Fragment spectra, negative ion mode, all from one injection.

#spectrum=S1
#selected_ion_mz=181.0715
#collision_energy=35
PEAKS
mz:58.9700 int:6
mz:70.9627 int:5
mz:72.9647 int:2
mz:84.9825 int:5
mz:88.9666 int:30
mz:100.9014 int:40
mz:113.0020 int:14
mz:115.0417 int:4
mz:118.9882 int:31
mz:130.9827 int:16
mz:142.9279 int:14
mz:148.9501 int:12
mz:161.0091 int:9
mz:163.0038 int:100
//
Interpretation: Ion formula probably C6H13O6-. Much of the strong signal is not assigned to this ion. Elutes at 1385 s.

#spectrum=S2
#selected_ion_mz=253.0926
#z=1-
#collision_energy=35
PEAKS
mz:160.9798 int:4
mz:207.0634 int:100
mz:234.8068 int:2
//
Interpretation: Ion formula probably C9H17O8-. A better scan would help confirm this. Much of the strong signal is not assigned to this ion. Elutes at 1387 s.

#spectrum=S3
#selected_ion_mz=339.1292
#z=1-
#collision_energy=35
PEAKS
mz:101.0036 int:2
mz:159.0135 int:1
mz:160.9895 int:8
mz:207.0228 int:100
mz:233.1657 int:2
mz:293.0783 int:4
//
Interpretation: Ion formula probably C13H23O10-. A better scan would help confirm this. Much of the strong signal is not assigned to this ion. Elutes at 1389 s.

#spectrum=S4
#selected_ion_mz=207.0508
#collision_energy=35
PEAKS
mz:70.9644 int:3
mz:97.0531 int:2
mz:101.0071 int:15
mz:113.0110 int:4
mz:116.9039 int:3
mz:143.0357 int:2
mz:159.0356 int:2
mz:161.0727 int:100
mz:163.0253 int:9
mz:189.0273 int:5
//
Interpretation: Ion formula probably C7H11O7-. This ion alone may not settle the call. Much of the strong signal is not assigned to this ion. The spectrum may be mixed. Elutes at 1392 s.

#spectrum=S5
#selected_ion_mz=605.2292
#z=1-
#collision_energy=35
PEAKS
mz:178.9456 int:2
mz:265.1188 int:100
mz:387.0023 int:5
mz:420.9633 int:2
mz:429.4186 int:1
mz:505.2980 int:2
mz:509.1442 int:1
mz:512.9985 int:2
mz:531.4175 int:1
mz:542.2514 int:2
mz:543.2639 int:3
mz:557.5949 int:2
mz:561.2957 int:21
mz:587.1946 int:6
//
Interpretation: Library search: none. No confident formula. Elutes at 1395 s.

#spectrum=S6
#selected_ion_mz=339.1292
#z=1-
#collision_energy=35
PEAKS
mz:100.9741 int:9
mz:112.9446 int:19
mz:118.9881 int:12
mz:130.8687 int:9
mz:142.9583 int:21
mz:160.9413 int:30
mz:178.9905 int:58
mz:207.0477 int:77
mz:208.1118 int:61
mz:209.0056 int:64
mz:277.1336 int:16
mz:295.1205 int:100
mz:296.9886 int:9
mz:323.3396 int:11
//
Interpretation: Ion formula probably C13H23O10-. A better scan would help confirm this. Much of the strong signal is not assigned to this ion. Elutes at 1402 s.

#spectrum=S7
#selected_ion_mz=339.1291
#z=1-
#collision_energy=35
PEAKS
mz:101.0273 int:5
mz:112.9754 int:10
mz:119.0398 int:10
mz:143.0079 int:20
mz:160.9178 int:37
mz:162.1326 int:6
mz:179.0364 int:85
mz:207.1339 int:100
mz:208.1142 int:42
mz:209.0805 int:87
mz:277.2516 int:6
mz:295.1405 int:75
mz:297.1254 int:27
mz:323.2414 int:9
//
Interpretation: Ion formula probably C13H23O10-. A better scan would help confirm this. Elutes at 1404 s.

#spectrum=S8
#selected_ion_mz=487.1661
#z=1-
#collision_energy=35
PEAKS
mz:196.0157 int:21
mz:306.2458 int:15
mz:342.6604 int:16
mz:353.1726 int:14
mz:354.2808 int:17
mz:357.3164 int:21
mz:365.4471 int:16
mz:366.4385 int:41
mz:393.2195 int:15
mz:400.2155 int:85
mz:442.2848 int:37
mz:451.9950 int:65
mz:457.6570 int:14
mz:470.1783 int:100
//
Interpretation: Ion formula probably C18H31O15-. A better scan would help confirm this. Much of the strong signal is not assigned to this ion. Elutes at 1415 s.

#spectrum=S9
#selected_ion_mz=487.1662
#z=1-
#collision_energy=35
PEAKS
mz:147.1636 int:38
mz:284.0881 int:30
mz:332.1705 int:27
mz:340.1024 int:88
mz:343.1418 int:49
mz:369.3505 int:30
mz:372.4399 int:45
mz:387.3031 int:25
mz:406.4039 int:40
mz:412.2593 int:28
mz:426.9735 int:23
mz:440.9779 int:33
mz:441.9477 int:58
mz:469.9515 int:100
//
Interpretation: Ion formula probably C18H31O15-. A better scan would help confirm this. Much of the strong signal is not assigned to this ion. Elutes at 1416 s.

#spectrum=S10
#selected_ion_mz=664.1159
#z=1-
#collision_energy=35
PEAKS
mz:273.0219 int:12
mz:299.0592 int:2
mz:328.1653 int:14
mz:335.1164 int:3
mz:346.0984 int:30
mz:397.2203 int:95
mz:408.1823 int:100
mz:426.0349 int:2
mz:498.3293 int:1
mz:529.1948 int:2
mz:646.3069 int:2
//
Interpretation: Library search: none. Formula candidates: C20H32N3O18P2- (90% of fragment height). The first would be C20H33N3O18P2 as [M-H]-. Elutes at 1429 s.

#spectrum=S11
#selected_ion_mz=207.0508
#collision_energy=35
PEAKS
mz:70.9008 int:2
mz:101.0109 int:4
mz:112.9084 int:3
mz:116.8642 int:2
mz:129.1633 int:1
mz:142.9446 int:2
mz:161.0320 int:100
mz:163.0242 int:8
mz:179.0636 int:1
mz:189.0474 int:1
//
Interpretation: Ion formula probably C7H11O7-. Much of the strong signal is not assigned to this ion. Elutes at 1434 s.

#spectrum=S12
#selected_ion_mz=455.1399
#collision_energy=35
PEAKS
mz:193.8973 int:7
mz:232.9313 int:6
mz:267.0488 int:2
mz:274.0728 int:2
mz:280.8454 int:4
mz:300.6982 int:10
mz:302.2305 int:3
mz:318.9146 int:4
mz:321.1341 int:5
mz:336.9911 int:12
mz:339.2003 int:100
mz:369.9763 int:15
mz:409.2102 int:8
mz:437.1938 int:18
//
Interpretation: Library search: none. Formula candidates: C23H24FN4OS2- (29% of fragment height). Elutes at 1435 s.

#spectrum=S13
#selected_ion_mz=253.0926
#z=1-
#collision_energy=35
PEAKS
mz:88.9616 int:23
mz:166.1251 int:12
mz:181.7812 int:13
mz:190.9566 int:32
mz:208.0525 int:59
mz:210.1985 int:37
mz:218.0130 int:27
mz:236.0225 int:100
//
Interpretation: Ion formula probably C9H17O8-. Much of the strong signal is not assigned to this ion. Elutes at 1457 s.

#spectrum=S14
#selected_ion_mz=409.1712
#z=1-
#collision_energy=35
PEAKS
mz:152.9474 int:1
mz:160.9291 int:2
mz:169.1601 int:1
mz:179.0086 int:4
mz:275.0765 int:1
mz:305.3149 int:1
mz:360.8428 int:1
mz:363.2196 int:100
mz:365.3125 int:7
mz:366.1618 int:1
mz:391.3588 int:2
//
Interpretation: Ion formula probably C17H29O11-. A better scan would help confirm this. Much of the strong signal is not assigned to this ion. Elutes at 1466 s.

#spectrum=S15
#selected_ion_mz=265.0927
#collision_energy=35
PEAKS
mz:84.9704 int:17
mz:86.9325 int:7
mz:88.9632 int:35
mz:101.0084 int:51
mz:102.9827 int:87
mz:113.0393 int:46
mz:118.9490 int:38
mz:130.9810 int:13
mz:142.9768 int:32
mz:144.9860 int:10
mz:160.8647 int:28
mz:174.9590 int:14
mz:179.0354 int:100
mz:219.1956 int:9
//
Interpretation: Ion formula probably C10H17O8-. Much of the strong signal is not assigned to this ion. Elutes at 1472 s.

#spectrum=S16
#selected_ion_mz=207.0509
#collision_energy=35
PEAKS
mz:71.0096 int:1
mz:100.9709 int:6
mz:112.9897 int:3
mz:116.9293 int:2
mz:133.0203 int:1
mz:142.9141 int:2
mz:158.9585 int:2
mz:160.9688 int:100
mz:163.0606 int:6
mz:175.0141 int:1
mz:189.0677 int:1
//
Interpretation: Ion formula probably C7H11O7-. This ion alone may not settle the call. Much of the strong signal is not assigned to this ion. The spectrum may be mixed. Elutes at 1473 s.

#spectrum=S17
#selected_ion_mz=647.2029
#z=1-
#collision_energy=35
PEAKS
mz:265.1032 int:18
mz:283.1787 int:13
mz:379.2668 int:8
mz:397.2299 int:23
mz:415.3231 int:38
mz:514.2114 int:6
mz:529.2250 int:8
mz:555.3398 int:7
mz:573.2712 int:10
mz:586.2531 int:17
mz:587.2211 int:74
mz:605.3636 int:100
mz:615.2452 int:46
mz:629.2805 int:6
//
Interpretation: Ion formula probably C24H39O20-. A better scan would help confirm this. Much of the strong signal is not assigned to this ion. Elutes at 1477 s.

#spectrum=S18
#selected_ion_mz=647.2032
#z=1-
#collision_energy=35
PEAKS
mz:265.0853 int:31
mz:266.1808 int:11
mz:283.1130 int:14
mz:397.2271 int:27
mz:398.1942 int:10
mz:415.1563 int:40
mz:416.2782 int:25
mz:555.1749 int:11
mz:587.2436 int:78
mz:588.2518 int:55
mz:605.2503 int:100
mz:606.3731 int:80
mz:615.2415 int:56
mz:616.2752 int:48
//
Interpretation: Ion formula probably C24H39O20-. A better scan would help confirm this. Much of the strong signal is not assigned to this ion. Elutes at 1480 s.

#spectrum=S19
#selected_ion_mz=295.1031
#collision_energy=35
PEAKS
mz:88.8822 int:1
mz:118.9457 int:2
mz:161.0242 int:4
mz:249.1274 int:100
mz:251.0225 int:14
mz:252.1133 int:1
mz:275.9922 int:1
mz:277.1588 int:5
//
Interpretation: Ion formula probably C11H19O9-. This ion alone may not settle the call. Much of the strong signal is not assigned to this ion. Elutes at 1482 s.

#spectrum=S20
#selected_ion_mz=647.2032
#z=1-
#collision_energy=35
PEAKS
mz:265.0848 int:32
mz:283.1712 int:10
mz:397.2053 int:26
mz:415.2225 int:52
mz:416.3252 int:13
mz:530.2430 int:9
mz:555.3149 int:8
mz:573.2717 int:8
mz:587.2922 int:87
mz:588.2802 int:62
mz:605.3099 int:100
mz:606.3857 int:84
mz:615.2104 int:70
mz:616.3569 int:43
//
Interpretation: Ion formula probably C24H39O20-. A better scan would help confirm this. Much of the strong signal is not assigned to this ion. Elutes at 1482 s.

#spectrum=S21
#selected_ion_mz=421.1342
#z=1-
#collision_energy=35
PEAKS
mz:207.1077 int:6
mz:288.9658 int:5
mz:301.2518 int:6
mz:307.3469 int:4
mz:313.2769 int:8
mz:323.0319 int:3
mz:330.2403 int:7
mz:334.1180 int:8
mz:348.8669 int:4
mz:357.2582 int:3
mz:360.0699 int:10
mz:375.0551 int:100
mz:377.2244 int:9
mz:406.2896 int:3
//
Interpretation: Ion formula probably C17H25O12-. A better scan would help confirm this. Much of the strong signal is not assigned to this ion. Elutes at 1483 s.

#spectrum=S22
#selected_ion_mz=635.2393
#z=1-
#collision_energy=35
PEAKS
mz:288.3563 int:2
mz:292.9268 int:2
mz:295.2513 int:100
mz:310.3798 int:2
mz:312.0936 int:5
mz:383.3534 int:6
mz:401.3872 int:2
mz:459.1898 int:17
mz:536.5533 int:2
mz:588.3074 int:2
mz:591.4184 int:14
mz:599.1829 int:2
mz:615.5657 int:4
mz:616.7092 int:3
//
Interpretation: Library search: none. Formula candidates: C37H35N2O8- (42% of fragment height). Elutes at 1498 s.

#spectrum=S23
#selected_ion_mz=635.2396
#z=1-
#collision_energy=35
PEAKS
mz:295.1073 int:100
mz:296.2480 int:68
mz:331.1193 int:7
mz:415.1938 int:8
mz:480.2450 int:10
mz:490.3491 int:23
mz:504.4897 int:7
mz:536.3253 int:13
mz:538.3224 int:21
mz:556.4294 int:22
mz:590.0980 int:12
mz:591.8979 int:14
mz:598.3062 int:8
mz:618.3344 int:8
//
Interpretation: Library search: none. Formula candidates: C37H35N2O8- (42% of fragment height). Elutes at 1502 s.

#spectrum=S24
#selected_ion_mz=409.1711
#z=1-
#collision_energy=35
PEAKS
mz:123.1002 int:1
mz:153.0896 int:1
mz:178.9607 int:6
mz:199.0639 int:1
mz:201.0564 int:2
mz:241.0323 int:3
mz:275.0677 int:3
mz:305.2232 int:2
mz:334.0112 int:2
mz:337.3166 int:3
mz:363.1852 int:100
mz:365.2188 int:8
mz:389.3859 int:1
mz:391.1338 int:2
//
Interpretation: Ion formula C17H29O11-; adduct and structure open. A better scan would help confirm this. Much of the strong signal is not assigned to this ion. Elutes at 1505 s.

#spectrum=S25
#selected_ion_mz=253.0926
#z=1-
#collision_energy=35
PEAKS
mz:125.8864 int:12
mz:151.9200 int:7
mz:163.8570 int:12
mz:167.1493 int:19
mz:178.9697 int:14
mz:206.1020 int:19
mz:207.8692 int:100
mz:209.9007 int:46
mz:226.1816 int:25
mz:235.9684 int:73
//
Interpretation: Ion formula probably C9H17O8-. Much of the strong signal is not assigned to this ion. Elutes at 1505 s.

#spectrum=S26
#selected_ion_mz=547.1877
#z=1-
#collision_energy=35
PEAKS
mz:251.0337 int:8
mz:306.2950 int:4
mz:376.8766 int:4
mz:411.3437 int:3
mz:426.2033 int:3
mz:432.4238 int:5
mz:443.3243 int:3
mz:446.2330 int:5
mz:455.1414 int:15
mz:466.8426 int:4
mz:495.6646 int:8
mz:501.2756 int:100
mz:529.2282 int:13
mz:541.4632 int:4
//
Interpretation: Ion formula probably C20H35O17-. A better scan would help confirm this. Much of the strong signal is not assigned to this ion. Elutes at 1508 s.

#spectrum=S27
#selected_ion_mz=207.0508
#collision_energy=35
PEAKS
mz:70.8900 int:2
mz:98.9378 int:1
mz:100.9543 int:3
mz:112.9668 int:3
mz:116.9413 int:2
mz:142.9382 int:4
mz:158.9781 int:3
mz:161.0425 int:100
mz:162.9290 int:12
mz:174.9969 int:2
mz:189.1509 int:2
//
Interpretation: Ion formula probably C7H11O7-. Elutes at 1536 s.

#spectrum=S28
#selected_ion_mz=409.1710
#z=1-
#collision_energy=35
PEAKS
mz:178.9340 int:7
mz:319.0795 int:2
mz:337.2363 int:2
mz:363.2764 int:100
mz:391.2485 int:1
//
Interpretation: Ion formula probably C17H29O11-. A better scan would help confirm this. Much of the strong signal is not assigned to this ion. Elutes at 1540 s.

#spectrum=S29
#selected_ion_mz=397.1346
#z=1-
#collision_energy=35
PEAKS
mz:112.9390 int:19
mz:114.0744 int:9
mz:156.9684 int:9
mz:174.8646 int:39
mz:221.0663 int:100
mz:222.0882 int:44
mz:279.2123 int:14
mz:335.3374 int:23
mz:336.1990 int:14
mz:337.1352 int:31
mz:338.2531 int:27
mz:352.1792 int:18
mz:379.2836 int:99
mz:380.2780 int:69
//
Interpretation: Ion formula probably C15H25O12-. Much of the strong signal is not assigned to this ion. Elutes at 1550 s.

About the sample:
Listed for the study as a whole: Petroselinum crispum, blank sample
Mass spectrometer: LTQ-FT (Thermo Fisher Scientific)
Sample: treatment: cultivation shelf grown; cultivar: Paramount; tissue: shoot; organism: Petroselinum crispum
Study: LC-MS analysis of parsley
Accession: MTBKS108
